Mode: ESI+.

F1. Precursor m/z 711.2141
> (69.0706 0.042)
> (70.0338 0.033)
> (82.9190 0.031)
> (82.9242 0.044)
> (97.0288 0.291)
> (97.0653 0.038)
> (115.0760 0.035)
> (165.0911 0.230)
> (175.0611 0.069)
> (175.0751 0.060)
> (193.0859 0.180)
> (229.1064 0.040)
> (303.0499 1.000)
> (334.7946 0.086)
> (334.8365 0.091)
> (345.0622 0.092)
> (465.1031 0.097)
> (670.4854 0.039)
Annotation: Ion C32H39O18+, likely [M+H]+ of C32H38O18; structure open. Likely class: Flavonoids. Retention time: 5.0 min.
Annotated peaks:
m/z 465.1031 C21H21O12+
m/z 345.0622 C17H13O8+
m/z 303.0499 C15H11O7+
m/z 229.1064 C11H17O5+
m/z 193.0859 C11H13O3+
m/z 175.0751 C11H11O2+
m/z 175.0611 C7H11O5+
m/z 165.0911 C10H13O2+
m/z 97.0288 C5H5O2+
m/z 69.0706 C5H9+

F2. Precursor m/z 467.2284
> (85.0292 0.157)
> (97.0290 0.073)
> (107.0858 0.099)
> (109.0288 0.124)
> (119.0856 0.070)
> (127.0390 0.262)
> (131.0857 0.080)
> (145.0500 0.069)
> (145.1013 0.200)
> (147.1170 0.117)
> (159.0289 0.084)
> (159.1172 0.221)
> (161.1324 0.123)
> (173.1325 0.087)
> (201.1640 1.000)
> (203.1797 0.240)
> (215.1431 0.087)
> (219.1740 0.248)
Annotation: Best ion formula, uncertain: C24H35O9+. This scan alone may not settle the call. Retention time: 5.1 min.
Annotated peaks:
m/z 219.1740 C15H23O+
m/z 215.1431 C15H19O+
m/z 203.1797 C15H23+
m/z 201.1640 C15H21+
m/z 173.1325 C13H17+
m/z 161.1324 C12H17+
m/z 159.1172 C12H15+
m/z 159.0289 C6H7O5+
m/z 147.1170 C11H15+
m/z 145.1013 C11H13+
m/z 145.0500 C6H9O4+
m/z 131.0857 C10H11+
m/z 127.0390 C6H7O3+
m/z 119.0856 C9H11+
m/z 109.0288 C6H5O2+
m/z 107.0858 C8H11+
m/z 97.0290 C5H5O2+
m/z 85.0292 C4H5O2+

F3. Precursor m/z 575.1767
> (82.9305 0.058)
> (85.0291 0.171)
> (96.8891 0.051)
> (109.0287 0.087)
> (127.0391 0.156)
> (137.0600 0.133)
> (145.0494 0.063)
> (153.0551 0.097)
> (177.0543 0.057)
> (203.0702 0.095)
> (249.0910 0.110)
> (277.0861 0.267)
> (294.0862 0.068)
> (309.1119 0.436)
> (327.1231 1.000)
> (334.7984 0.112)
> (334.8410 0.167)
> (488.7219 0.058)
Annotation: Best ion formula, uncertain: C28H31O13+. Retention time: 5.1 min.
Annotated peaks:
m/z 327.1231 C19H19O5+
m/z 309.1119 C19H17O4+
m/z 277.0861 C18H13O3+
m/z 249.0910 C17H13O2+
m/z 203.0702 C12H11O3+
m/z 177.0543 C10H9O3+
m/z 153.0551 C8H9O3+
m/z 145.0494 C6H9O4+
m/z 137.0600 C8H9O2+
m/z 127.0391 C6H7O3+
m/z 109.0287 C6H5O2+
m/z 85.0291 C4H5O2+

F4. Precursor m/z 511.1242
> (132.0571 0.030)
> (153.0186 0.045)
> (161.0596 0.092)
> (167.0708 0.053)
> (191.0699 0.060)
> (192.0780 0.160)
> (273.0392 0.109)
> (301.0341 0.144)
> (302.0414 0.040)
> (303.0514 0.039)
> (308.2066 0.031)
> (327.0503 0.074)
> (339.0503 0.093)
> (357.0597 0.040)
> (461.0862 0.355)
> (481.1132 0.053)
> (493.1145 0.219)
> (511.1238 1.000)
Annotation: Best ion formula, uncertain: C26H23O11+. Retention time: 5.1 min.
Annotated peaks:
m/z 511.1238 C26H23O11+ (precursor)
m/z 493.1145 C26H21O10+ loss of H2O
m/z 481.1132 C25H21O10+ loss of CH2O
m/z 461.0862 C25H17O9+ loss of CH6O2
m/z 357.0597 C18H13O8+
m/z 339.0503 C18H11O7+
m/z 327.0503 C17H11O7+
m/z 303.0514 C15H11O7+
m/z 302.0414 C15H10O7+•
m/z 301.0341 C15H9O7+
m/z 273.0392 C14H9O6+
m/z 192.0780 C11H12O3+•
m/z 191.0699 C11H11O3+
m/z 167.0708 C9H11O3+
m/z 161.0596 C10H9O2+
m/z 153.0186 C7H5O4+

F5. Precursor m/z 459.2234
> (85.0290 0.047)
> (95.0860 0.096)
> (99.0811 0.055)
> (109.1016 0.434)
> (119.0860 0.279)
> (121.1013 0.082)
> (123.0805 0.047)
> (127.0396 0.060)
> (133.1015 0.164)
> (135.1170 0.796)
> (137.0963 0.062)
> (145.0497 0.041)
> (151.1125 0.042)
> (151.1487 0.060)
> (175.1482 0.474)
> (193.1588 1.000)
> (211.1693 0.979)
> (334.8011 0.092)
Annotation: [M+H]+ of C22H34O10; a weak lead is CC1=CC(=O)CC(C)(C)C1CCC(C)OC1OC(COC(=O)CC(=O)O)C(O)C(O)C1O or something close to it. Likely class: Fatty Acyls. Retention time: 5.1 min.
Annotated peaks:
m/z 211.1693 C13H23O2+
m/z 193.1588 C13H21O+
m/z 175.1482 C13H19+
m/z 151.1487 C11H19+
m/z 151.1125 C10H15O+
m/z 145.0497 C6H9O4+
m/z 137.0963 C9H13O+
m/z 135.1170 C10H15+
m/z 133.1015 C10H13+
m/z 127.0396 C6H7O3+
m/z 123.0805 C8H11O+
m/z 121.1013 C9H13+
m/z 119.0860 C9H11+
m/z 109.1016 C8H13+
m/z 99.0811 C6H11O+
m/z 95.0860 C7H11+
m/z 85.0290 C4H5O2+
Chance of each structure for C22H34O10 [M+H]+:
CC1=CC(=O)CC(C)(C)C1CCC(C)OC1OC(COC(=O)CC(=O)O)C(O)C(O)C1O (70%)
none of these (30%)

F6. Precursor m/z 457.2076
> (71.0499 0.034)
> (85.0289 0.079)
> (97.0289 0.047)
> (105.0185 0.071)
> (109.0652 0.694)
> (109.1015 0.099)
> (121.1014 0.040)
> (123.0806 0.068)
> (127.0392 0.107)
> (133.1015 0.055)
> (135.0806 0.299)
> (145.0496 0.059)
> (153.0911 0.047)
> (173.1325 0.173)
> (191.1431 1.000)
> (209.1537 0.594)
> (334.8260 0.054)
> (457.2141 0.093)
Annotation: Ion C22H33O10+, likely [M+H]+ of C22H32O10; structure open. Retention time: 5.1 min.
Annotated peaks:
m/z 209.1537 C13H21O2+
m/z 191.1431 C13H19O+
m/z 173.1325 C13H17+
m/z 153.0911 C9H13O2+
m/z 145.0496 C6H9O4+
m/z 135.0806 C9H11O+
m/z 133.1015 C10H13+
m/z 127.0392 C6H7O3+
m/z 123.0806 C8H11O+
m/z 109.1015 C8H13+
m/z 109.0652 C7H9O+
m/z 105.0185 C3H5O4+
m/z 97.0289 C5H5O2+
m/z 85.0289 C4H5O2+
Chance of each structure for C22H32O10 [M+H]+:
CC1=CC(=O)CC(C)(C)C1C=CC(C)OC1OC(COC(=O)CC(=O)O)C(O)C(O)C1O (in silico) (8%)
CC(=O)C=CC1=C(C)CC(OC2OC(COC(=O)CC(=O)O)C(O)C(O)C2O)CC1(C)C (in silico) (4%)
none of these (88%)

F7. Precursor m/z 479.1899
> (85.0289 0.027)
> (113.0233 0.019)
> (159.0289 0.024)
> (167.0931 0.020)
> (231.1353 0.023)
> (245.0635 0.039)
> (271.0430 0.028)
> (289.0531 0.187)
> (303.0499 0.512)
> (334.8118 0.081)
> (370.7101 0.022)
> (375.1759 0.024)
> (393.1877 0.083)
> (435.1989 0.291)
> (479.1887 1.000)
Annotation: Composition C22H32NaO10+; not identified further. This scan alone may not settle the call. Retention time: 5.1 min.

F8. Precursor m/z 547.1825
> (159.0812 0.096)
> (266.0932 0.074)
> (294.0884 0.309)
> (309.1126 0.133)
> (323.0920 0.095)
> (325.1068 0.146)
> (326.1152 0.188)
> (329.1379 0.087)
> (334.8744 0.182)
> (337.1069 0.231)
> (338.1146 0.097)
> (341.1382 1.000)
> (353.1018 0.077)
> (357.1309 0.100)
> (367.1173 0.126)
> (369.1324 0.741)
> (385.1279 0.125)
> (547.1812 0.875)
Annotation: Best ion formula, uncertain: C27H31O12+. Retention time: 5.3 min.
Annotated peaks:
m/z 547.1812 C27H31O12+ (precursor)
m/z 385.1279 C21H21O7+
m/z 369.1324 C21H21O6+
m/z 367.1173 C21H19O6+
m/z 353.1018 C20H17O6+
m/z 341.1382 C20H21O5+
m/z 337.1069 C20H17O5+
m/z 329.1379 C19H21O5+
m/z 326.1152 C19H18O5+•
m/z 325.1068 C19H17O5+
m/z 323.0920 C19H15O5+
m/z 309.1126 C19H17O4+
m/z 294.0884 C18H14O4+•
m/z 159.0812 C11H11O+

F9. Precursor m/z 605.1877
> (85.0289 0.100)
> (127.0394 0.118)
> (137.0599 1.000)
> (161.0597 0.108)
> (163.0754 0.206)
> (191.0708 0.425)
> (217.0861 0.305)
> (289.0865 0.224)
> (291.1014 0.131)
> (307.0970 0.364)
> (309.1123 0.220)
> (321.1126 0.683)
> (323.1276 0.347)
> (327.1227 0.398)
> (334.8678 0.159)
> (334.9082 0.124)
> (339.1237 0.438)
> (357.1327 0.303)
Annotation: Ion C29H33O14+, likely [M+H]+ of C29H32O14; structure open. Retention time: 5.3 min.
Annotated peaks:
m/z 357.1327 C20H21O6+
m/z 339.1237 C20H19O5+
m/z 327.1227 C19H19O5+
m/z 323.1276 C20H19O4+
m/z 321.1126 C20H17O4+
m/z 309.1123 C19H17O4+
m/z 307.0970 C19H15O4+
m/z 291.1014 C19H15O3+
m/z 289.0865 C19H13O3+
m/z 217.0861 C13H13O3+
m/z 191.0708 C11H11O3+
m/z 163.0754 C10H11O2+
m/z 161.0597 C10H9O2+
m/z 137.0599 C8H9O2+
m/z 127.0394 C6H7O3+
m/z 85.0289 C4H5O2+

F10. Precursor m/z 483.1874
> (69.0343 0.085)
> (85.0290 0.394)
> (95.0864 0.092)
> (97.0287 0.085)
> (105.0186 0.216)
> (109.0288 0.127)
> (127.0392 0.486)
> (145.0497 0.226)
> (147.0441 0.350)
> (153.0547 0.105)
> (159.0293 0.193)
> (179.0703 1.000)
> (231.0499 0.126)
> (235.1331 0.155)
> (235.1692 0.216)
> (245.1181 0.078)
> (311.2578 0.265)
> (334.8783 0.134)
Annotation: Best ion formula, uncertain: C23H31O11+. This scan alone may not settle the call. Retention time: 5.4 min.
Annotated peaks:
m/z 245.1181 C15H17O3+
m/z 235.1692 C15H23O2+
m/z 235.1331 C14H19O3+
m/z 231.0499 C9H11O7+
m/z 179.0703 C10H11O3+
m/z 159.0293 C6H7O5+
m/z 153.0547 C8H9O3+
m/z 147.0441 C9H7O2+
m/z 145.0497 C6H9O4+
m/z 127.0392 C6H7O3+
m/z 109.0288 C6H5O2+
m/z 105.0186 C3H5O4+
m/z 97.0287 C5H5O2+
m/z 95.0864 C7H11+
m/z 85.0290 C4H5O2+
m/z 69.0343 C4H5O+

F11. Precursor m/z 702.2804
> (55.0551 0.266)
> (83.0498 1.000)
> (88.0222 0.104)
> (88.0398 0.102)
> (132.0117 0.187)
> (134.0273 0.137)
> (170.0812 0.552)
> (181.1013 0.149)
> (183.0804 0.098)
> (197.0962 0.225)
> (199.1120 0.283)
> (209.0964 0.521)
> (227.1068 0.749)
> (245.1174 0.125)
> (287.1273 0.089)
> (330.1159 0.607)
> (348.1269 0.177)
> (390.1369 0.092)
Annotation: Fragments with one fitting formula: 88.0398 C3H6NO2+, 83.0498 C5H7O+, 55.0551 C4H7+. Formula candidates: C32H48NO14S+ (score 0.28, explains 100%). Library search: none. Retention time: 5.4 min.

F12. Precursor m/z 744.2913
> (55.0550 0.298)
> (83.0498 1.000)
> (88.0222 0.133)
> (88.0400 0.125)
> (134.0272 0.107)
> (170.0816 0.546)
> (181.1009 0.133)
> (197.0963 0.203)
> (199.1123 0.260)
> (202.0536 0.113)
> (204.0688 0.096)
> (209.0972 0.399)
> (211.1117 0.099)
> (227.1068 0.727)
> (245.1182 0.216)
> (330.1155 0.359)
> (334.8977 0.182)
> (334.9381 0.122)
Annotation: Fragments with one fitting formula: 170.0816 C8H12NO3+, 88.0400 C3H6NO2+, 83.0498 C5H7O+, 55.0550 C4H7+. No formula scored well. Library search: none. Retention time: 5.5 min.

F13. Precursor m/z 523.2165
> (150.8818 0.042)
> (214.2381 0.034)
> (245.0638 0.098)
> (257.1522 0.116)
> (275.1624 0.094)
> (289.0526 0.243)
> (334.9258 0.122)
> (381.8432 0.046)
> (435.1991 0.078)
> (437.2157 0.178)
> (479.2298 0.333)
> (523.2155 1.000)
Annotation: Ion C24H36NaO11+, likely [M+Na]+ of C24H36O11; structure open. Likely class: Prenol lipids. Retention time: 5.7 min.
Annotated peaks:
m/z 523.2155 C24H36NaO11+ (precursor)
m/z 437.2157 C21H34NaO8+ loss of C3H2O3
m/z 435.1991 C21H32NaO8+ loss of C3H4O3
m/z 289.0526 C9H14NaO9+
m/z 275.1624 C15H24NaO3+
m/z 257.1522 C15H22NaO2+
m/z 245.0638 C8H14NaO7+

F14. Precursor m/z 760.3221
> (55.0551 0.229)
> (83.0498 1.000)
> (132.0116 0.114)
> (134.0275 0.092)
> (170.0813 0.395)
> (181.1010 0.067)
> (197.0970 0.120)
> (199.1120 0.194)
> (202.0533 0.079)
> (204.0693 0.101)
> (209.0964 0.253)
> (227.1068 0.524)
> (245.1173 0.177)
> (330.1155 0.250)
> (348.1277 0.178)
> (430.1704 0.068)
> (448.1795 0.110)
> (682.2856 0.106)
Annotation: Fragments with one fitting formula: 83.0498 C5H7O+, 55.0551 C4H7+. No formula scored well. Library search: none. Retention time: 5.7 min.

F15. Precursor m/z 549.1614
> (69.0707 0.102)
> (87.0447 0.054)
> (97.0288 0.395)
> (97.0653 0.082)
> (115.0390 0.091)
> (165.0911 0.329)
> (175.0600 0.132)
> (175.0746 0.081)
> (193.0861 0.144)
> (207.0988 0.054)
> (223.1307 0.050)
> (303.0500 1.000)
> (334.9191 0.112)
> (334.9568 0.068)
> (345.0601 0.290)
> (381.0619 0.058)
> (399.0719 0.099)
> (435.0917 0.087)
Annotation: Ion C26H29O13+, likely [M+H]+ of C26H28O13; structure open. This scan alone may not settle the call. Retention time: 5.8 min.
Annotated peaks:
m/z 435.0917 C20H19O11+
m/z 399.0719 C20H15O9+
m/z 345.0601 C17H13O8+
m/z 303.0500 C15H11O7+
m/z 193.0861 C11H13O3+
m/z 175.0746 C11H11O2+
m/z 175.0600 C7H11O5+
m/z 165.0911 C10H13O2+
m/z 115.0390 C5H7O3+
m/z 97.0653 C6H9O+
m/z 97.0288 C5H5O2+
m/z 87.0447 C4H7O2+
m/z 69.0707 C5H9+

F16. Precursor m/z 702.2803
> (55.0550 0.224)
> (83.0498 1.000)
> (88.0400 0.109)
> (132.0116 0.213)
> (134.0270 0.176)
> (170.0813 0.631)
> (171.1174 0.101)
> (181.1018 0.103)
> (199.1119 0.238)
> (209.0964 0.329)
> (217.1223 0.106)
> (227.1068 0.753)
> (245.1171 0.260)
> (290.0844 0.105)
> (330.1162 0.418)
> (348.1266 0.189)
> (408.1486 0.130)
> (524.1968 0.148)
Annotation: Formula candidates: C32H48NO14S+ (score 0.54, explains 100%). Under C32H48NO14S+: peaks explained: 348.1266 C18H22NO4S+, 330.1162 C18H20NO3S+, 290.0844 C15H16NO3S+, 245.1171 C15H17O3+, 227.1068 C15H15O2+, 217.1223 C14H17O2+, 209.0964 C15H13O+, 199.1119 C14H15O+, 181.1018 C14H13+, 171.1174 C13H15+, 170.0813 C8H12NO3+, 83.0498 C5H7O+, 55.0550 C4H7+. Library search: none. Retention time: 5.8 min.

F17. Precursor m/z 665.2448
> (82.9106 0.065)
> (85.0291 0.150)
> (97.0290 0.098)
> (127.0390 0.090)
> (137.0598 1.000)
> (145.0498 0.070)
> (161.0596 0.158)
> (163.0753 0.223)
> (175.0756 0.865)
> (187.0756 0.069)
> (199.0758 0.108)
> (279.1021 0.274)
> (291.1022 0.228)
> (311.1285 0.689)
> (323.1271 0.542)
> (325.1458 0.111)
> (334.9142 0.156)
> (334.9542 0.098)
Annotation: [M+H-H2O]+ of C32H42O16; a weak lead is COc1cc(C2Oc3c(OC)cc(C=CCOC4OC(CO)C(O)C(O)C4O)cc3C2CO)ccc1OC1OC(CO)C(O)C(O)C1O or something close to it. Likely class: 2-arylbenzofuran flavonoids. Retention time: 5.8 min.
Annotated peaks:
m/z 323.1271 C20H19O4+
m/z 311.1285 C19H19O4+
m/z 291.1022 C19H15O3+
m/z 279.1021 C18H15O3+
m/z 199.0758 C13H11O2+
m/z 187.0756 C12H11O2+
m/z 175.0756 C11H11O2+
m/z 163.0753 C10H11O2+
m/z 161.0596 C10H9O2+
m/z 145.0498 C6H9O4+
m/z 137.0598 C8H9O2+
m/z 127.0390 C6H7O3+
m/z 97.0290 C5H5O2+
m/z 85.0291 C4H5O2+

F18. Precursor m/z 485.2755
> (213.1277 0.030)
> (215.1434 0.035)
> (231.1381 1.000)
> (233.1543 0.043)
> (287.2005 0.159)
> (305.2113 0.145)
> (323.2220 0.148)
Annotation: Precursor loses C6H10O5 to 323.2220, C6H12O6 to 305.2113. Formula candidates: C25H41O9+ (score 0.73, explains 96%); C26H37N4O5+ (score 0.10, explains 96%); C26H45O4S2+ (score 0.08, explains 96%). Under C25H41O9+: fragments: 323.2220 C19H31O4+, 305.2113 C19H29O3+, 287.2005 C19H27O2+, 233.1543 C15H21O2+, 231.1381 C15H19O2+. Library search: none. Retention time: 5.8 min.

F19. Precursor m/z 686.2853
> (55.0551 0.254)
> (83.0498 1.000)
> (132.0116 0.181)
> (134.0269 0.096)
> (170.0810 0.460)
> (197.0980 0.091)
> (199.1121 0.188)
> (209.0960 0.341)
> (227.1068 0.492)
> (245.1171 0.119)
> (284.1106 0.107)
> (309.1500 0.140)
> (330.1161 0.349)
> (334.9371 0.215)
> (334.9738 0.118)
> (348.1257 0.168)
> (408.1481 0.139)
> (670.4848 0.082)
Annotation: Fragments with one fitting formula: 83.0498 C5H7O+, 55.0551 C4H7+. No formula scored well. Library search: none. Retention time: 5.8 min.

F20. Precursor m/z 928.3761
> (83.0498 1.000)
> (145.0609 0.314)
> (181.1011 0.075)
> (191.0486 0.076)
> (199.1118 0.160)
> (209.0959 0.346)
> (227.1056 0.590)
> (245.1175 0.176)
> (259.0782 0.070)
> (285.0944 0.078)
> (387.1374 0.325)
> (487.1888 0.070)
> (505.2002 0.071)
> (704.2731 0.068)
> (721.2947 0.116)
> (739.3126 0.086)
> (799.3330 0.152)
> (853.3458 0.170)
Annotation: Best ion formula, uncertain: C41H63NNaO21+. This ion alone may not settle the call. Retention time: 5.9 min.
Annotated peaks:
m/z 853.3458 C39H58NaO19+ loss of C2H5NO2
m/z 799.3330 C36H56NaO18+
m/z 739.3126 C34H52NaO16+
m/z 721.2947 C32H49O18+
m/z 285.0944 C11H18NaO7+
m/z 259.0782 C9H16NaO7+
m/z 245.1175 C15H17O3+
m/z 227.1056 C13H16NaO2+
m/z 209.0959 C15H13O+
m/z 199.1118 C14H15O+
m/z 181.1011 C14H13+
m/z 83.0498 C5H7O+

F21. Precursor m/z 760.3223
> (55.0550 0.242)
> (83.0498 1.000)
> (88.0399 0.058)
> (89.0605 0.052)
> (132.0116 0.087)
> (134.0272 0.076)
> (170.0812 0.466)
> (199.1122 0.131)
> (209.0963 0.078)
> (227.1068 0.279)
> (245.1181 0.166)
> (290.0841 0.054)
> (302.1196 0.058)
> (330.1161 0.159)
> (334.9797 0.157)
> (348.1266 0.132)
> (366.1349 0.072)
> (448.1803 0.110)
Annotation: Fragments with one fitting formula: 89.0605 C4H9O2+, 88.0399 C3H6NO2+, 83.0498 C5H7O+, 55.0550 C4H7+. No formula scored well. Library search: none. Retention time: 6.1 min.

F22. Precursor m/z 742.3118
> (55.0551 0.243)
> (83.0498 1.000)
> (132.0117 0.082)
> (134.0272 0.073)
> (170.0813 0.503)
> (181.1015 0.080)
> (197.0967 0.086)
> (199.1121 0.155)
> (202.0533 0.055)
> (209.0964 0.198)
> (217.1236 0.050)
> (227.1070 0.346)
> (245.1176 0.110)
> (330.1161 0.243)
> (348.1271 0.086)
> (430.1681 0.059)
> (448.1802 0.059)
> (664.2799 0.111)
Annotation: Fragments with one fitting formula: 83.0498 C5H7O+, 55.0551 C4H7+. No formula scored well. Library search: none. Retention time: 6.1 min.

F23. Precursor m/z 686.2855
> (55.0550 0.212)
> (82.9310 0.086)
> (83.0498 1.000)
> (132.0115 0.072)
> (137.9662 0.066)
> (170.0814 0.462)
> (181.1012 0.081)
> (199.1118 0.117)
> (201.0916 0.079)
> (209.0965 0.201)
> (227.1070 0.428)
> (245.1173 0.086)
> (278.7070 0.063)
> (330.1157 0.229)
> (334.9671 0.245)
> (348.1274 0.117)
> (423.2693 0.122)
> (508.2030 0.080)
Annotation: Fragments with one fitting formula: 170.0814 C8H12NO3+, 83.0498 C5H7O+, 55.0550 C4H7+. No formula scored well. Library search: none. Retention time: 6.2 min.

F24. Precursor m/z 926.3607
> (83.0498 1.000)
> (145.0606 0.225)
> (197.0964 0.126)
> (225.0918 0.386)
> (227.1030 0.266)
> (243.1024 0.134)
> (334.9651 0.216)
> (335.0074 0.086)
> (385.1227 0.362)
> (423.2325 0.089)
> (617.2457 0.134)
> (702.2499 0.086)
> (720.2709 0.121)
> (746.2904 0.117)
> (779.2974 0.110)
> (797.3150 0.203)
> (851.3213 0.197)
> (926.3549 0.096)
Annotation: Fragments with one fitting formula: 145.0606 C5H9N2O3+, 83.0498 C5H7O+. No formula scored well. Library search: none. Retention time: 6.3 min.

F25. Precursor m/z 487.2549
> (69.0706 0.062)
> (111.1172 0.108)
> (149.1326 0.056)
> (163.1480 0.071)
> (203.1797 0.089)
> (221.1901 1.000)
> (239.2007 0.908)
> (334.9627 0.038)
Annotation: Best ion formula, uncertain: C24H39O10+. This ion alone may not settle the call. Retention time: 6.3 min.
Annotated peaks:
m/z 239.2007 C15H27O2+
m/z 221.1901 C15H25O+
m/z 203.1797 C15H23+
m/z 163.1480 C12H19+
m/z 149.1326 C11H17+
m/z 111.1172 C8H15+
m/z 69.0706 C5H9+

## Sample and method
Organism or sample type: Arnoglossum plantagineum
Mass spectrometer: Orbitrap Fusion
Setting: botanical garden, adult live plants
Material: stem
Project: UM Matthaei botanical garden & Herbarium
